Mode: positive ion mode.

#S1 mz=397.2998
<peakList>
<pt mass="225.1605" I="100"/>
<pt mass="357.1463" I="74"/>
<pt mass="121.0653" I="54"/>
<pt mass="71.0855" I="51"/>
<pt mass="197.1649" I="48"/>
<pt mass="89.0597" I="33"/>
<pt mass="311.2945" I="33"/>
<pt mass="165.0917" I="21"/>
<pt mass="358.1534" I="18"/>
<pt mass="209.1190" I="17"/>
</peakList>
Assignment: Low-mass fragments fit 165.0917 C10H13O2+, 121.0653 C8H9O+, 89.0597 C4H9O2+, 71.0855 C5H11+. No formula scored well. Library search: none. It comes off at 42.9 min.

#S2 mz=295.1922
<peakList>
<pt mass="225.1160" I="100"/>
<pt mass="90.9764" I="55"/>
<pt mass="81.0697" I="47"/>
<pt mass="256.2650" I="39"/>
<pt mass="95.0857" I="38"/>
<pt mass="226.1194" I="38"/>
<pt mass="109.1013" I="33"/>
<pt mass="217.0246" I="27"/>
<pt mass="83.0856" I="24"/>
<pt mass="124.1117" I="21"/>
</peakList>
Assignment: Ion formula probably C17H27O4+. A better scan would help confirm this. Much of the strong signal is not assigned to this ion. It comes off at 42.8 min.

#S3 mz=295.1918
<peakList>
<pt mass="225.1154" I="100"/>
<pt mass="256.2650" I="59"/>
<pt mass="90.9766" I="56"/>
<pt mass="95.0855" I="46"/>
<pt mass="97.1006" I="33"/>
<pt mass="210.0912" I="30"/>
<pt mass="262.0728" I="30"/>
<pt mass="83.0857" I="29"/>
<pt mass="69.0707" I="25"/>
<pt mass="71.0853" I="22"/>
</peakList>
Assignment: Ion formula probably C17H27O4+. A better scan would help confirm this. Much of the strong signal is not assigned to this ion. It comes off at 42.8 min.

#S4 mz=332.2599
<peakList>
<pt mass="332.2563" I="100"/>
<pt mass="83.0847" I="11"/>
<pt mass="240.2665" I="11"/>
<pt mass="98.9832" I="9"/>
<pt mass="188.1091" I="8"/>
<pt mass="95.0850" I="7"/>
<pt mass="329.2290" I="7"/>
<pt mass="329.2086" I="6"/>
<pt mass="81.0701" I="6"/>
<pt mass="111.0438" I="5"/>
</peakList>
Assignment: Ion formula C19H35NNaO2+; adduct and structure open. This ion alone may not settle the call. It comes off at 42.9 min.

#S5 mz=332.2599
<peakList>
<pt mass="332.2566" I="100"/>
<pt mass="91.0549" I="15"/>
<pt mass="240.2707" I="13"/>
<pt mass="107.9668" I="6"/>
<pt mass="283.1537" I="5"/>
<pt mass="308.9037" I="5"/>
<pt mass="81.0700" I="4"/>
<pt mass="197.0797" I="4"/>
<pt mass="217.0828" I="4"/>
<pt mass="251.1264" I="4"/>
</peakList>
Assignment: Ion formula C19H35NNaO2+; adduct and structure open. This ion alone may not settle the call. It comes off at 42.9 min.

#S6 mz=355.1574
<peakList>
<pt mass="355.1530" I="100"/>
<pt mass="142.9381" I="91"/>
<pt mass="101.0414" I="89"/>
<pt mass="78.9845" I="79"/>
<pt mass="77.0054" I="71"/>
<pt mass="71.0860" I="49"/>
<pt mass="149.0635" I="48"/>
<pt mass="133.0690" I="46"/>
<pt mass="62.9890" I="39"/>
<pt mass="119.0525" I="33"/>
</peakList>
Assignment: Ion formula probably C21H23O5+. The call may need more than this one scan. Much of the strong signal is not assigned to this ion. It comes off at 43.0 min.

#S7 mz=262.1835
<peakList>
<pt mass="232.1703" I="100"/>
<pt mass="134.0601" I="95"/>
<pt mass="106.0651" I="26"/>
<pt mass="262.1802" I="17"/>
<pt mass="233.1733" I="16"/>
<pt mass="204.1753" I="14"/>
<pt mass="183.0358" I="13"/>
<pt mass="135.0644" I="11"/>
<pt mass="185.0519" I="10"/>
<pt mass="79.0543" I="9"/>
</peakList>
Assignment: Ion formula probably C16H24NO2+. Estimated probability 0.51. It comes off at 43.0 min.
Assigned peaks: m/z 79.0543 C6H7+; m/z 106.0651 C7H8N+; m/z 134.0601 C8H8NO+; m/z 204.1753 C14H22N+; m/z 232.1703 C15H22NO+; m/z 262.1802 C16H24NO2+ (precursor)

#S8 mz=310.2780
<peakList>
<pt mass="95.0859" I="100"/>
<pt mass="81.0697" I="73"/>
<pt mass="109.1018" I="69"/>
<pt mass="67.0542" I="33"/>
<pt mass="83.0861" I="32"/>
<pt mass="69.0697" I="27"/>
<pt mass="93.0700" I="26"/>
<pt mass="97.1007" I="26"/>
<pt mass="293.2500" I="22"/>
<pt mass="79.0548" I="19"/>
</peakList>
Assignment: C19H36NO2+; most likely C19H32O2 as [M+NH4]+. No structure assigned. Estimated probability 0.84. It comes off at 42.9 min.
Assigned peaks: m/z 67.0542 C5H7+; m/z 69.0697 C5H9+; m/z 79.0548 C6H7+; m/z 81.0697 C6H9+; m/z 83.0861 C6H11+; m/z 93.0700 C7H9+; m/z 95.0859 C7H11+; m/z 97.1007 C7H13+; m/z 109.1018 C8H13+

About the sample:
Acquired on: maXis
Preparation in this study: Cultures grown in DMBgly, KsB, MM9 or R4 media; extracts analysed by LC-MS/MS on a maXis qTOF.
Medium: MM9
Run type: medium control
Data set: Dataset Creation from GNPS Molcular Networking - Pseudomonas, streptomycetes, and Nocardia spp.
Tags: paired omics, Pseudomonas, Nocardia, Streptomycetes
MassIVE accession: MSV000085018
